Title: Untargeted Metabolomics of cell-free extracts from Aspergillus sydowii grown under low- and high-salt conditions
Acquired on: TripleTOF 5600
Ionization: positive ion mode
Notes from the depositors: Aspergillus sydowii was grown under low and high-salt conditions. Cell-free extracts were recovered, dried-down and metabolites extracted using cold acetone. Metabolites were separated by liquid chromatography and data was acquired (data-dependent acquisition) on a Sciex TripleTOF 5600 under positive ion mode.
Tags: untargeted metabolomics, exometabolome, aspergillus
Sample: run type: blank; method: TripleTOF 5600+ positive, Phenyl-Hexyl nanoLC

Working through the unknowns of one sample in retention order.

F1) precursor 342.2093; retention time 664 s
- major: 297.154 [C12H25O8+ loss of C2H7N] 342.210 [C14H32NO8+ (precursor)]
- minor: 89.057 103.040 [C4H7O3+] 131.066 133.083 147.064 [C6H11O4+] 163.092 175.097 [C8H15O4+] 177.110 191.094 251.149 [C11H23O6+ loss of C3H9NO2] 279.144 [C12H23O7+ loss of C2H9NO] 283.993
Result: [M+NH4]+ of C14H28O8; a weak lead is CCOC(=O)COCCOCCOCCOCCOCCO or something close to it.
Candidates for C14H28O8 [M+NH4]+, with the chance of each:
  CCOC(=O)COCCOCCOCCOCCOCCO 23%
  something else 77%

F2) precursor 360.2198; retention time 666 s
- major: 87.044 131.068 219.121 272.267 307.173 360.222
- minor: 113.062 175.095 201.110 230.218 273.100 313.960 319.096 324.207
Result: Ion formula probably C14H34NO9+. This ion alone may not settle the call.

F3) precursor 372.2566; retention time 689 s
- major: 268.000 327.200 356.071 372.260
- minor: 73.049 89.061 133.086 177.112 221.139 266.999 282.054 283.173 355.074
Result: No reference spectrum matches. No formula scored well. Losses from the precursor: C2H7N to 327.200. Low-mass fragments fit 89.061 C4H9O2+.

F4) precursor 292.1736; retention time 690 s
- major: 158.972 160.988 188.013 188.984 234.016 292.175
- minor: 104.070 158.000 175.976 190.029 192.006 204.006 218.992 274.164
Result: Ion formula probably C11H27NNaO6+. This ion alone may not settle the call. Some main peaks are unassigned, so the spectrum may be mixed.

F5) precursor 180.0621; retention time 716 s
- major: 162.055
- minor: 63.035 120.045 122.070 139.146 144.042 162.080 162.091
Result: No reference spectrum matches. Candidate ion formulas, none certain: C7H11NNaO3+ (score 0.19, explains 71%).

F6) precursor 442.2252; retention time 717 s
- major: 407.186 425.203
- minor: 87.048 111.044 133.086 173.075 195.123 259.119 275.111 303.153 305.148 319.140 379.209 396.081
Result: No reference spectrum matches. No formula scored well. Losses from the precursor: NH3 to 425.203, H2O + NH3 to 407.186.

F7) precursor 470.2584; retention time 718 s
- major: 425.205 [C18H33O11+ loss of C2H7N]
- minor: 87.049 103.075 133.080 155.070 [C8H11O3+] 209.089 275.119 319.129 363.165 379.198 [C17H31O9+ loss of C3H9NO2] 407.179 407.189 [C18H31O10+ loss of C2H9NO] 407.211 450.135
Result: Ion formula probably C20H40NO11+. This ion alone may not settle the call.

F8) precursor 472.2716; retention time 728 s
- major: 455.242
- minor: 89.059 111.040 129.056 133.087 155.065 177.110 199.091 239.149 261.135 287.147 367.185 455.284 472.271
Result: Ion C20H42NO11+, likely [M+NH4]+ of C20H38O11; structure open.

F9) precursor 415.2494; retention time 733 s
- major: 89.060 [C4H9O2+ (piece *CCOCCO)] 133.085 [C6H13O3+ (piece *CCOCCOCCO)] 177.111 [C8H17O4+ (piece *CCOCCOCCOCCO)] 415.251 [C18H39O10+ (precursor)]
- minor: 87.047 219.129 221.133 [C17H17+] 239.144 265.166 283.173 [C12H27O7+ (piece *OCCOCCOCCOCCOCCOCCO)] 309.174 327.188 371.223
Result: [M+H]+ of C18H38O10, probably Nonaethylene glycol, OCCOCCOCCOCCOCCOCCOCCOCCOCCO. Likely class: Organooxygen compounds. This scan alone may not settle the call.
Candidates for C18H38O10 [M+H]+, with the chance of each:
  Nonaethylene glycol, OCCOCCOCCOCCOCCOCCOCCOCCOCCO 76%
  something else 24%

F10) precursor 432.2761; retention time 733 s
- major: 133.085 [C6H13O3+ (piece *CCOCCOCCO)] 415.253 [C18H39O10+ loss of NH3]
- minor: 89.061 [C4H9O2+ (piece *CCOCCO)] 177.112 [C8H17O4+ (piece *CCOCCOCCOCCO)] 221.136 265.162 283.174 309.190 327.190 371.226 [C16H35O9+ (piece *OCCOCCOCCOCCOCCOCCOCCOCCO)] 432.280 [C18H42NO10+ (precursor)]
Result: [M+NH4]+ of C18H38O10, probably Nonaethylene glycol, OCCOCCOCCOCCOCCOCCOCCOCCOCCO. Likely class: Organooxygen compounds.
Candidates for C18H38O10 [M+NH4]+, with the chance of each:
  Nonaethylene glycol, OCCOCCOCCOCCOCCOCCOCCOCCOCCO 86%
  something else 14%

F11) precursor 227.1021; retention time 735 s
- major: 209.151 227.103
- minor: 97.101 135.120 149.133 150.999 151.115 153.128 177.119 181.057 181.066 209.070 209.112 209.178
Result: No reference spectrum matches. No formula scored well. Low-mass fragments fit 97.101 C7H13+.

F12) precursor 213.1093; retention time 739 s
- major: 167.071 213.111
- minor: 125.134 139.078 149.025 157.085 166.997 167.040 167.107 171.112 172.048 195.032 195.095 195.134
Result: Ion formula probably C11H17O4+. This scan alone may not settle the call.

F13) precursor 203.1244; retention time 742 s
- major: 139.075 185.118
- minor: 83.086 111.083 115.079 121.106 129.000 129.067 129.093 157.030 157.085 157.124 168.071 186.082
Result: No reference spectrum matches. No formula scored well. Low-mass fragments fit 111.083 C7H11O+.

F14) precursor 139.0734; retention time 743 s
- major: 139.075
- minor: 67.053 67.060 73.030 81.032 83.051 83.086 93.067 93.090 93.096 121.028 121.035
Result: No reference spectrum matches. No formula scored well. Losses from the precursor: CH2O2 to 93.067. Low-mass fragments fit 83.086 C6H11+, 73.030 C3H5O2+.

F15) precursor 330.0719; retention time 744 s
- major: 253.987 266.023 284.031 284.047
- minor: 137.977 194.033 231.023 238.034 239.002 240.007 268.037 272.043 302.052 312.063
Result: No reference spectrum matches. Candidate ion formulas, none certain: C16H13FN3O2S+ (score 0.86, explains 91%); C10H17N3NaO6S+ (score 0.11, explains 91%). Assuming C16H13FN3O2S+: assigned ions: 312.063 C16H11FN3OS+, 284.047 C14H10N3O2S+, 284.031 C14H7FN3OS+, 268.037 C14H7FN3S+. Losses from the precursor: H2O to 312.063, C2H6O to 284.031.

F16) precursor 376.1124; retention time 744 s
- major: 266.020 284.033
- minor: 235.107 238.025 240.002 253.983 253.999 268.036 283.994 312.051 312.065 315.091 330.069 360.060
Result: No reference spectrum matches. Candidate ion formulas, none certain: C17H18N3O7+ (score 0.22, explains 74%).

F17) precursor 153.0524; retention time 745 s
- major: 153.055 [C8H9O3+ (precursor)]
- minor: 61.033 65.040 [C5H5+ loss of C3H4O3] 93.035 [C6H5O+ loss of C2H4O2] 107.046 125.060 [C7H9O2+ loss of CO] 125.111 135.111
Result: [M+H]+ of C8H8O3; best candidate, uncertain: Vanillin, COc1cc(C=O)ccc1O.
Candidates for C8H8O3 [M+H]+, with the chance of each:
  Vanillin, COc1cc(C=O)ccc1O 65%
  something else 35%

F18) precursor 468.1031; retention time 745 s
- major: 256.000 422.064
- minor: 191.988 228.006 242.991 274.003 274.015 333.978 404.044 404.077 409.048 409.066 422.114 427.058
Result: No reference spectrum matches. Candidate ion formulas, none certain: C23H22N3O4S2+ (score 0.10, explains 96%). Losses from the precursor: C2H6O to 422.064.

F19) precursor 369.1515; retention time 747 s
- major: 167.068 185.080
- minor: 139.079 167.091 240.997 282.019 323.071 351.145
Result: Ion formula probably C18H25O8+. Some main peaks are unassigned, so the spectrum may be mixed.

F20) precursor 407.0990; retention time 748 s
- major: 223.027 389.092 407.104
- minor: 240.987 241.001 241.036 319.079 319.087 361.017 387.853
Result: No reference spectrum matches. Candidate ion formulas, none certain: C20H15N4O6+ (score 0.19, explains 84%). Losses from the precursor: H2O to 389.092.

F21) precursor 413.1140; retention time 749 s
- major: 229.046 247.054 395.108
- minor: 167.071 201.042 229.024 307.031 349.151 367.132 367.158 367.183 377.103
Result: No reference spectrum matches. Candidate ion formulas, none certain: C21H21N2O5S+ (score 0.09, explains 84%).

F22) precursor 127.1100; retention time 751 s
- major: 109.102 [C8H13+ loss of H2O] 127.112 [C8H15O+ (precursor)]
- minor: 67.053 [C5H7+ loss of C3H8O] 67.063 69.070 71.051 82.992 85.068 95.087 109.065
Result: Ion C8H15O+, likely [M+H]+ of C8H14O; structure open.

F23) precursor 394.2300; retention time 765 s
- major: 142.085 [C7H12NO2+] 261.157
- minor: 86.097 114.091 [C6H12NO+] 233.164 [C14H21N2O+] 247.163 [C11H23N2O4+]
Result: Ion C20H32N3O5+, likely [M+H]+ of C20H31N3O5; structure open. Likely class: Carboxylic acids and derivatives.

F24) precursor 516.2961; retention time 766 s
- major: 499.273 [C22H43O12+ loss of NH3]
- minor: 87.046 [C4H7O2+] 89.061 [C4H9O2+] 133.085 [C6H13O3+] 177.111 [C8H17O4+] 195.119 [C15H15+] 243.122 [C12H19O5+] 287.142 349.189 367.197 [C16H31O9+] 393.218 411.219 [C18H35O10+] 455.235 516.295
Result: [M+NH4]+ of C22H42O12; best candidate, uncertain: OCCOCCOCCOCCOC1COC2C(OCCOCCOCCOCCO)COC12.
Candidates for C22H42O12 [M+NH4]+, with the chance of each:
  OCCOCCOCCOCCOC1COC2C(OCCOCCOCCOCCO)COC12 55%
  O=C(CCCCC(=O)OCCOCCOCCOCCO)OCCOCCOCCOCCO 7%
  something else 38%

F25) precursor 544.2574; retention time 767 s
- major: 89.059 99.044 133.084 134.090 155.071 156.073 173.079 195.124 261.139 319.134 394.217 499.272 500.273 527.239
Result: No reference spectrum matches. No formula scored well. Losses from the precursor: CO2 to 500.273. Low-mass fragments fit 89.059 C4H9O2+. Often a marker: 89.059 (polyethylene glycol unit); isomers are possible.

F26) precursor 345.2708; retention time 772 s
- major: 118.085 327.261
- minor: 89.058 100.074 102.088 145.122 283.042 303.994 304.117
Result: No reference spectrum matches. Candidate ion formulas, none certain: C18H37N2O4+ (score 0.78, explains 70%). Top candidate: [M+H]+ of C18H36N2O4. Assuming C18H37N2O4+: fragments: 327.261 C18H35N2O3+, 145.122 C8H17O2+, 118.085 C5H12NO2+, 100.074 C5H10NO+. Losses from the precursor: H2O to 327.261.

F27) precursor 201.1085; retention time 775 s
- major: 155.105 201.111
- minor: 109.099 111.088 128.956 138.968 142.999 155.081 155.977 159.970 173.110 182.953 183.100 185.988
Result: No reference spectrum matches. No formula scored well. Losses from the precursor: H2O to 183.100, CH2O2 to 155.105.

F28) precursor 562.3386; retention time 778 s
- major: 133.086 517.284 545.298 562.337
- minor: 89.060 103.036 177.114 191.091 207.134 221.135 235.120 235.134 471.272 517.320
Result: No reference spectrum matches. No formula scored well. Losses from the precursor: CH3NO to 517.320, C2H7N to 517.284. Low-mass fragments fit 89.060 C4H9O2+. Often a marker: 89.060 (polyethylene glycol unit); isomers are possible.

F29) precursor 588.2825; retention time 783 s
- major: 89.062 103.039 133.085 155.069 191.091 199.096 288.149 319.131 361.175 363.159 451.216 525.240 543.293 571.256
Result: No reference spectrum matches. Candidate ion formulas, none certain: C28H46NO10S+ (score 0.34, explains 100%); C28H48NO8P2+ (score 0.30, explains 100%). Losses from the precursor: NH3 to 571.256. Low-mass fragments fit 103.039 C4H7O3+, 89.062 C4H9O2+. Often a marker: 89.062 (polyethylene glycol unit); isomers are possible.
